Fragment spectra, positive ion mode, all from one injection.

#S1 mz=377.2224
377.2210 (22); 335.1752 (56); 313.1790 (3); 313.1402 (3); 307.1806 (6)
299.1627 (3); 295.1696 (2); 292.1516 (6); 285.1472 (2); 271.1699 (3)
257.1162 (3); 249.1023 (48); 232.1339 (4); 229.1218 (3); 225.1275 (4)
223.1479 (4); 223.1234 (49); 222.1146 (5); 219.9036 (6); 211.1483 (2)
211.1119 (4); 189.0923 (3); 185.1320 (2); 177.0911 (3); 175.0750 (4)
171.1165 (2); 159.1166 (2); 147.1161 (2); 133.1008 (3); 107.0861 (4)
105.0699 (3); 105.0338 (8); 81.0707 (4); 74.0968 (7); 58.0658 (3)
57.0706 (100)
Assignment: Best ion formula, uncertain: C24H29N2O2+. RT 7.1 min.
Peak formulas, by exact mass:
57.0706 C4H9+
74.0968 C4H12N+
105.0338 C7H5O+
223.1234 C15H15N2+
249.1023 C16H13N2O+
307.1806 C20H23N2O+
335.1752 C21H23N2O2+
377.2210 C24H29N2O2+ precursor

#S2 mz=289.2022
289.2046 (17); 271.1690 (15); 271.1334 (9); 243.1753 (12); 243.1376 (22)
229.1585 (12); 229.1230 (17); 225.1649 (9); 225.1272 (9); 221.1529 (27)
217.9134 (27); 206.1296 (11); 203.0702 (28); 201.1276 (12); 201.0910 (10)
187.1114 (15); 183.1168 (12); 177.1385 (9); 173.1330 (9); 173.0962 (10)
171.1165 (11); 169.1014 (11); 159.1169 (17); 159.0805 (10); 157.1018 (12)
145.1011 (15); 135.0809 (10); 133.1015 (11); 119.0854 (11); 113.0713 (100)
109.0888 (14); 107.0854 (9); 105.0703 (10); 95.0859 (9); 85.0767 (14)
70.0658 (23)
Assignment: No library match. Formula candidates: C16H25N4O+, score 0.40. Small ions: 113.0713 C5H9N2O+, 95.0859 C7H11+, 85.0767 C4H9N2+, 70.0658 C4H8N+. Often a marker: 70.0658 (proline immonium); isomers are possible. RT 7.1 min.

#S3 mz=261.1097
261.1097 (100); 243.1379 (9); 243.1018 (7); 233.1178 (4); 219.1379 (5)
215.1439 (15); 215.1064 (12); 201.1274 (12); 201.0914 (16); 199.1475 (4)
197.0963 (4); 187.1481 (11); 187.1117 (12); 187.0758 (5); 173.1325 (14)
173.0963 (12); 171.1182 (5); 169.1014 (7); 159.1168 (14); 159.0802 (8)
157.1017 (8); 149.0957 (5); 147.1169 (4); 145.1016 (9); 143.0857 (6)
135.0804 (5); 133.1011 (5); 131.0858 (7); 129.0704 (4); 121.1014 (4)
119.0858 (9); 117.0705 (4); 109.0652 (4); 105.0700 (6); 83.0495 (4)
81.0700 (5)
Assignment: C13H18NaO4+; most likely C13H18O4 as [M+Na]+. No structure assigned. RT 6.5 min.
Peak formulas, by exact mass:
81.0700 C6H9+
83.0495 C5H7O+
105.0700 C8H9+
109.0652 C7H9O+
117.0705 C9H9+
119.0858 C9H11+
121.1014 C9H13+
129.0704 C10H9+
131.0858 C10H11+
133.1011 C10H13+
135.0804 C9H11O+
143.0857 C11H11+
145.1016 C11H13+
147.1169 C11H15+
149.0957 C10H13O+
157.1017 C12H13+
159.0802 C11H11O+
159.1168 C12H15+
169.1014 C13H13+
173.0963 C12H13O+
187.0758 C12H11O2+
187.1117 C13H15O+
201.0914 C13H13O2+
261.1097 C13H18NaO4+ precursor

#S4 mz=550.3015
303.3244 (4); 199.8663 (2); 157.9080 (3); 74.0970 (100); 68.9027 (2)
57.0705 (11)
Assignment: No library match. Formula candidates: C29H44NO9+, score 0.52. Small ions: 74.0970 C4H12N+, 57.0705 C4H9+. RT 7.0 min.

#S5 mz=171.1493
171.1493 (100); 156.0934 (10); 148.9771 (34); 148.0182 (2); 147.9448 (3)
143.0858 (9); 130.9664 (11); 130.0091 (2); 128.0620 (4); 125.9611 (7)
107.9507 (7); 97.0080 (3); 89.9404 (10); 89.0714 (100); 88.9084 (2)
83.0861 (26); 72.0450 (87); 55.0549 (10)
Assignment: Tentatively 3-Cyclohexyl-1,1-dimethylurea, CN(C)C(=O)NC1CCCCC1 (C9H18N2O, [M+H]+). RT 7.1 min.
Peak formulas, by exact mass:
55.0549 C4H7+
72.0450 C3H6NO+
83.0861 C6H11+
89.0714 C3H9N2O+
171.1493 C9H19N2O+ precursor
Candidates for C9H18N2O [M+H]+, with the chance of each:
3-Cyclohexyl-1,1-dimethylurea, CN(C)C(=O)NC1CCCCC1 (0.55)
none of these (0.45)

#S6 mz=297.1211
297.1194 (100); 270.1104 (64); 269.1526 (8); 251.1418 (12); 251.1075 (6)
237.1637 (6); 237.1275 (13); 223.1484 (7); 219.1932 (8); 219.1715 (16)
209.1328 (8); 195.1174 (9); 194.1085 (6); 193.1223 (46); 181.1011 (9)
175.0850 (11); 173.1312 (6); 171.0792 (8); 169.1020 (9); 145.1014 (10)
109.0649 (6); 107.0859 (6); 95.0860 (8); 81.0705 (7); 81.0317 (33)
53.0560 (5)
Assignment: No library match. No confident formula. Losses from the precursor: HCN to 270.1104. Small ions: 169.1020 C13H13+, 145.1014 C11H13+, 109.0649 C7H9O+, 107.0859 C8H11+, 95.0860 C7H11+, 81.0705 C6H9+. RT 7.5 min.

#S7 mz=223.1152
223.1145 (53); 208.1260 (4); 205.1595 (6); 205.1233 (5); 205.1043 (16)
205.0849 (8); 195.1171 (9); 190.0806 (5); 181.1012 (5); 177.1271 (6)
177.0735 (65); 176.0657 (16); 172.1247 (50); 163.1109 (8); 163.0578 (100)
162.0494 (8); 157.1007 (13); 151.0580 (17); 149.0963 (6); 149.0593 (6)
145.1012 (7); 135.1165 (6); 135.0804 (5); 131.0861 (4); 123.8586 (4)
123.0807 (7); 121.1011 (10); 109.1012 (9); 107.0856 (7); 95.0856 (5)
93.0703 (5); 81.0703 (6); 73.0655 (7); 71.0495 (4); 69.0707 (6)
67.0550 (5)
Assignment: C13H19OS+; most likely C13H18OS as [M+H]+. No structure assigned. RT 7.1 min.
Peak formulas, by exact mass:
67.0550 C5H7+
69.0707 C5H9+
71.0495 C4H7O+
73.0655 C4H9O+
81.0703 C6H9+
93.0703 C7H9+
95.0856 C7H11+
107.0856 C8H11+
109.1012 C8H13+
121.1011 C9H13+
123.0807 C8H11O+
131.0861 C10H11+
135.0804 C9H11O+
135.1165 C10H15+
145.1012 C11H13+
149.0963 C10H13O+
151.0580 C9H11S+
157.1007 C12H13+
163.0578 C10H11S+
172.1247 C13H16+•
176.0657 C11H12S+•
177.0735 C11H13S+
177.1271 C12H17O+
205.1043 C13H17S+
223.1145 C13H19OS+ precursor

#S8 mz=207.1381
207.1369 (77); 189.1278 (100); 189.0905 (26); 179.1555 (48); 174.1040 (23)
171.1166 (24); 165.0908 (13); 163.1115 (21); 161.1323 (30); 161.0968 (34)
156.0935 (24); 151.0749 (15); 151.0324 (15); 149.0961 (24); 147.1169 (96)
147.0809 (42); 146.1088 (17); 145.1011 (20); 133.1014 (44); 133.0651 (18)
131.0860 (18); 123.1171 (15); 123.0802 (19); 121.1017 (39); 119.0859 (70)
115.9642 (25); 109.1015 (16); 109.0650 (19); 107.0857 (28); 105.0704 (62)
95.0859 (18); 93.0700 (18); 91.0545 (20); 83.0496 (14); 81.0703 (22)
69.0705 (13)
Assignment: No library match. Formula candidates: C13H19O2+, score 0.94. Under C13H19O2+: fragment formulas: 189.1278 C13H17O+, 171.1166 C13H15+, 165.0908 C10H13O2+, 163.1115 C11H15O+, 161.1323 C12H17+, 161.0968 C11H13O+, 151.0749 C9H11O2+, 149.0961 C10H13O+, 147.1169 C11H15+, 147.0809 C10H11O+, 145.1011 C11H13+, 133.1014 C10H13+, 133.0651 C9H9O+, 131.0860 C10H11+, 123.1171 C9H15+, 123.0802 C8H11O+, 121.1017 C9H13+, 119.0859 C9H11+, 109.1015 C8H13+, 109.0650 C7H9O+, 107.0857 C8H11+, 105.0704 C8H9+, 95.0859 C7H11+, 93.0700 C7H9+, 91.0545 C7H7+, 83.0496 C5H7O+, 81.0703 C6H9+, 69.0705 C5H9+. Losses from the precursor: H2O to 189.1278, CH2O2 to 161.1323, C2H6O to 161.0968, C2H4O2 to 147.1169. RT 6.5 min.

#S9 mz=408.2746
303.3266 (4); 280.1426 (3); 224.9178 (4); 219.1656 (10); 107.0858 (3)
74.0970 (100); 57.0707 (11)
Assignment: Composition C23H38NO5+; not identified further. A better scan would help confirm this. RT 7.4 min.
Peak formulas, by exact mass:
57.0707 C4H9+
74.0970 C4H12N+
Candidates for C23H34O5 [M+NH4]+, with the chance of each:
Mevastatin, CCC(C)C(=O)OC1CCC=C2C=CC(C)C(CCC3CC(O)CC(=O)O3)C21 (0.28)
none of these (0.72)

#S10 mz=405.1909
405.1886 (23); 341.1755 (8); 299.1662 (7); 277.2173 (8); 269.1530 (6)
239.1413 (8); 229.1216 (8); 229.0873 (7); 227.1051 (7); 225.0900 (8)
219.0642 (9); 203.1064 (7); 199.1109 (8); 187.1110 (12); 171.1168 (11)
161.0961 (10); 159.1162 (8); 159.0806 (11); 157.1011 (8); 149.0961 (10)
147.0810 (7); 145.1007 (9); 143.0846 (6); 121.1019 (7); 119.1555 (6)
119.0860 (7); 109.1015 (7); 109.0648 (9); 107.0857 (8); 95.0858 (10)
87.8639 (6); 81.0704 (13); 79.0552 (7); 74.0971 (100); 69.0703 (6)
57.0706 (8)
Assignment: Best ion formula, uncertain: C22H29O7+. Much of the strong signal is not assigned to this ion. RT 6.9 min.

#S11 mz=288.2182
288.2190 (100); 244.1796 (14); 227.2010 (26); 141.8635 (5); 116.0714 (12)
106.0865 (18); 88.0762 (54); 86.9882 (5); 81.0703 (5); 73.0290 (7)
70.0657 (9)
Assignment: Best ion formula, uncertain: C15H30NO4+. RT 7.4 min.
Peak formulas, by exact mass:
70.0657 C4H8N+
73.0290 C3H5O2+
81.0703 C6H9+
88.0762 C4H10NO+
106.0865 C4H12NO2+
116.0714 C5H10NO2+
227.2010 C14H27O2+
288.2190 C15H30NO4+ precursor

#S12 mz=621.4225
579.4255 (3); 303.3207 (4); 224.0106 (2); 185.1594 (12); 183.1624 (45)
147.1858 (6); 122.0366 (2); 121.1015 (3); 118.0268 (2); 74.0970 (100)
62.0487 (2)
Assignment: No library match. Formula candidates: C33H57N4O7+, score 0.09. Small ions: 74.0970 C4H12N+. RT 7.0 min.

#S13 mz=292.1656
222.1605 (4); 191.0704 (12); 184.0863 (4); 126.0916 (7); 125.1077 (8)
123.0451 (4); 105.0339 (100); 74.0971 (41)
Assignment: Best ion formula, uncertain: C15H22N3O3+. RT 7.5 min.
Peak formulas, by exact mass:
74.0971 C4H12N+
105.0339 C7H5O+
123.0451 C7H7O2+
125.1077 C7H13N2+
126.0916 C7H12NO+
191.0704 C11H11O3+

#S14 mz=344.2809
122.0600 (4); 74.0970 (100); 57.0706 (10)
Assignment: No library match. No confident formula. Small ions: 74.0970 C4H12N+. RT 7.2 min.

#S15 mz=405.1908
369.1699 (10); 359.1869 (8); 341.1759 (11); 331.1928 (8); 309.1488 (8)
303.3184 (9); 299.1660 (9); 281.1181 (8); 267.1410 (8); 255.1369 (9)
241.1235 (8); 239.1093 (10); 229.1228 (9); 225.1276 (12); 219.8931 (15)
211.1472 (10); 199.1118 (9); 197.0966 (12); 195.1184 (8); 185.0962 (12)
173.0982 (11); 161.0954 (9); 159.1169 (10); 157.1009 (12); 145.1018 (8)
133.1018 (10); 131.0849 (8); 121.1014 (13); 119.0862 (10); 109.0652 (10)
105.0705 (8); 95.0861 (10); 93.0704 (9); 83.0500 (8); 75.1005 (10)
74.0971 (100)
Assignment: Composition C22H29O7+; not identified further. RT 6.5 min.

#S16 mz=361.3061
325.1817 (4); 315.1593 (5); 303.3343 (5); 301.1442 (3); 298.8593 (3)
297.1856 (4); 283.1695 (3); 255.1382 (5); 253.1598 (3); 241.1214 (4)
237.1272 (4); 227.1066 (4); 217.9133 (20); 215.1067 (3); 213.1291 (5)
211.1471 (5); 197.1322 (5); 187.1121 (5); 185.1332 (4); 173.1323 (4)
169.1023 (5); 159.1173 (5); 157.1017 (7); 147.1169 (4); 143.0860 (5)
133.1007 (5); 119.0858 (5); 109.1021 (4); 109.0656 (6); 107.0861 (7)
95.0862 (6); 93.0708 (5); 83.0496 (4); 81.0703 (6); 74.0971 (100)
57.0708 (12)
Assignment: Best ion formula, uncertain: C19H41N2O4+. RT 7.4 min.
Peak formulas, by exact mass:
57.0708 C4H9+
74.0971 C4H12N+
81.0703 C6H9+
93.0708 C7H9+
95.0862 C7H11+
107.0861 C8H11+
109.0656 C7H9O+
119.0858 C9H11+
133.1007 C10H13+
143.0860 C11H11+
157.1017 C12H13+
159.1173 C12H15+
169.1023 C13H13+
185.1332 C14H17+
187.1121 C13H15O+
197.1322 C15H17+

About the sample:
Source given for the study: environmental samples
Acquired on: Q Exactive HF
Preparation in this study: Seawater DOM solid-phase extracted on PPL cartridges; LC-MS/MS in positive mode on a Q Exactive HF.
Setting: incubation experiment E3
Method: LC-MS/MS positive mode, Q Exactive HF
Extract: PPL solid-phase extraction
Material: seawater dissolved organic matter
Project: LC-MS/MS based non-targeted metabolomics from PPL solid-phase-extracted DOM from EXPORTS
